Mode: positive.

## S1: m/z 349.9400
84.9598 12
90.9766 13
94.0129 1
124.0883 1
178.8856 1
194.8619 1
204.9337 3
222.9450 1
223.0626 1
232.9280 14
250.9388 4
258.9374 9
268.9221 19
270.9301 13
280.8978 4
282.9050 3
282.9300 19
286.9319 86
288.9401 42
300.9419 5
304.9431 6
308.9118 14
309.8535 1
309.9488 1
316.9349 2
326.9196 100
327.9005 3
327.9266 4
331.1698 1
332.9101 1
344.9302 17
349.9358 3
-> Tentative composition C6H9NO10PS2+. Estimated probability 0.51. Eluted at 13.2 min.
Peaks: 268.9221 = C5H4NO6PS2+•; 270.9301 = C5H4O9PS+ (loss of CH5NOS); 282.9300 = C6H4O9PS+ (loss of H5NOS); 286.9319 = C5H6NO7PS2+•; 288.9401 = C5H6O10PS+ (loss of CH3NS); 300.9419 = C6H6O10PS+ (loss of H3NS)

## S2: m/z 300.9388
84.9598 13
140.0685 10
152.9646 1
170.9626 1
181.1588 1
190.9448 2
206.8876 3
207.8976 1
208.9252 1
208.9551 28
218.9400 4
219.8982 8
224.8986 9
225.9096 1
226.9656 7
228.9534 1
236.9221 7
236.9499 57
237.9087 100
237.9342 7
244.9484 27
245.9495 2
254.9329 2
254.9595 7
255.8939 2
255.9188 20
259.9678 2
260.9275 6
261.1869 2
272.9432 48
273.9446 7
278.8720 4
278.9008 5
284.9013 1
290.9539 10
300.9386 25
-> Reads as inorganic or metal-containing ion. Estimated probability 0.80. Eluted at 13.3 min.

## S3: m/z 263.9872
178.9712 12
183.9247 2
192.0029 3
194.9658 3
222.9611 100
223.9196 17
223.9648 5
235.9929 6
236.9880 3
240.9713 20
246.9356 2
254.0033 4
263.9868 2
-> Reads as inorganic or metal-containing ion. Estimated probability 0.80. Eluted at 13.4 min.

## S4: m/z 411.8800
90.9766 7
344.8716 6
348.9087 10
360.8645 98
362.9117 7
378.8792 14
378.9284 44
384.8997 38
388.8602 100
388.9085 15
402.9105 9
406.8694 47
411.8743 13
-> Reads as inorganic or metal-containing ion. Estimated probability 0.80. Eluted at 13.4 min.

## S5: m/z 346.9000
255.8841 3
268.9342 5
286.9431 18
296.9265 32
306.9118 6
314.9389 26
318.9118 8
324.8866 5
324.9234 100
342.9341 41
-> Reads as inorganic or metal-containing ion. Estimated probability 0.65. Eluted at 13.4 min.

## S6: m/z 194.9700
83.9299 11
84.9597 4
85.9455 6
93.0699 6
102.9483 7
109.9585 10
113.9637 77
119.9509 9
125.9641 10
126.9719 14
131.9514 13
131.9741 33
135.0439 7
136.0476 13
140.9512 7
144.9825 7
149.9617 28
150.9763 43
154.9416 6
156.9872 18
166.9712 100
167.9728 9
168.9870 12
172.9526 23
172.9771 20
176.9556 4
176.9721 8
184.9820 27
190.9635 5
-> Reads as inorganic or metal-containing ion. Estimated probability 0.80. Eluted at 13.5 min.

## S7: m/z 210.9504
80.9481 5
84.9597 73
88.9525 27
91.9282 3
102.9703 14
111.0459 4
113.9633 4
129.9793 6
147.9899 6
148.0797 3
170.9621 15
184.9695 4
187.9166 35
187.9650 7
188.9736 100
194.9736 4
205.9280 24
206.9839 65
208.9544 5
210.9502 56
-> Reads as inorganic or metal-containing ion. Estimated probability 0.80. Eluted at 13.5 min.

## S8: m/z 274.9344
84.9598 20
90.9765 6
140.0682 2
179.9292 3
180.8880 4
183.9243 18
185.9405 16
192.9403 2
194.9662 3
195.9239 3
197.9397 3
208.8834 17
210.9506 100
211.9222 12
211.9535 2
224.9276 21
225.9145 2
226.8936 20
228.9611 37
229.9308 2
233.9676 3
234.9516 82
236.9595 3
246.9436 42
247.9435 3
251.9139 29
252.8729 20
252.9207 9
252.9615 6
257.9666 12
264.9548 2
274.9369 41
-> Reads as inorganic or metal-containing ion. Estimated probability 0.80. Eluted at 13.6 min.

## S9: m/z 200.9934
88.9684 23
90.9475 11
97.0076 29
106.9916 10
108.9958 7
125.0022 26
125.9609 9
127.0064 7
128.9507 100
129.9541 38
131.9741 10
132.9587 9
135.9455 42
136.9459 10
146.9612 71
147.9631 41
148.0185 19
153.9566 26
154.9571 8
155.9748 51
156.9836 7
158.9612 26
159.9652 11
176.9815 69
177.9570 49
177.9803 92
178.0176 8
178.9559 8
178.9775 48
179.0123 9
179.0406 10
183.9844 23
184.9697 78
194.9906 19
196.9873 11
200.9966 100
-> Reads as inorganic or metal-containing ion. Estimated probability 0.80. Eluted at 13.8 min.

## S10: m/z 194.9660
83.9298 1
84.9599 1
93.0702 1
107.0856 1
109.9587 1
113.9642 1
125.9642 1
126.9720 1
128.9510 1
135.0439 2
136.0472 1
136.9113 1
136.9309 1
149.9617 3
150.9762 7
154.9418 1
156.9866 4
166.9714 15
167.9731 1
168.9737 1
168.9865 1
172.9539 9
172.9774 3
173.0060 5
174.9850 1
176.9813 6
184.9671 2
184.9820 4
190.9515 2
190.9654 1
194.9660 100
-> Reads as inorganic or metal-containing ion. Estimated probability 0.65. Eluted at 14.1 min.

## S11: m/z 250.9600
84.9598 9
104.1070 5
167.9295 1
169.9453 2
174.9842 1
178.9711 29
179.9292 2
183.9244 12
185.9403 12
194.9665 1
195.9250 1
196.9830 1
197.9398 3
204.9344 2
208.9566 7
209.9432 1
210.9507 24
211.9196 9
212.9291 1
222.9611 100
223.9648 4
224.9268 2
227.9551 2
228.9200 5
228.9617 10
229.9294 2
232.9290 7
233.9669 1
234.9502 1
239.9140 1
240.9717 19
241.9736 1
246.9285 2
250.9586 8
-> Reads as inorganic or metal-containing ion. Estimated probability 0.80. Eluted at 14.4 min.

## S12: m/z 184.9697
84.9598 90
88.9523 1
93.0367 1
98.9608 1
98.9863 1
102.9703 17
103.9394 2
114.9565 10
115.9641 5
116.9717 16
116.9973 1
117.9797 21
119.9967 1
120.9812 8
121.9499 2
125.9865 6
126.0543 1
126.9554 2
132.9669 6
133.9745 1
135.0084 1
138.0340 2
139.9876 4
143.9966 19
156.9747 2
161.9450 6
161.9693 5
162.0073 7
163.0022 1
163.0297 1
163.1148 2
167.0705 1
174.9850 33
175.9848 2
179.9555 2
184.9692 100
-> Reads as inorganic or metal-containing ion. Estimated probability 0.80. Eluted at 14.6 min.

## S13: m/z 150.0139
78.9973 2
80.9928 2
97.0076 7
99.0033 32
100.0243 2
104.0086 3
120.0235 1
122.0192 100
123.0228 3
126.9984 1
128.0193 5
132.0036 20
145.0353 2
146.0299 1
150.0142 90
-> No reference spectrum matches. Formula: undetermined. Precursor loses H2O to 132.0036, CO to 122.0192. Eluted at 14.8 min.

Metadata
Source given for the study: environmental samples
Mass spectrometer: Q Exactive
Preparation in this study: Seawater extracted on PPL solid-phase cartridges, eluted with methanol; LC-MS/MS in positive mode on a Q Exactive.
Sample metadata: extract: PPL solid-phase extraction; material: seawater dissolved organic matter; method: positive mode
Study: Marine DOM Hawaii K-Bay Survey
Repository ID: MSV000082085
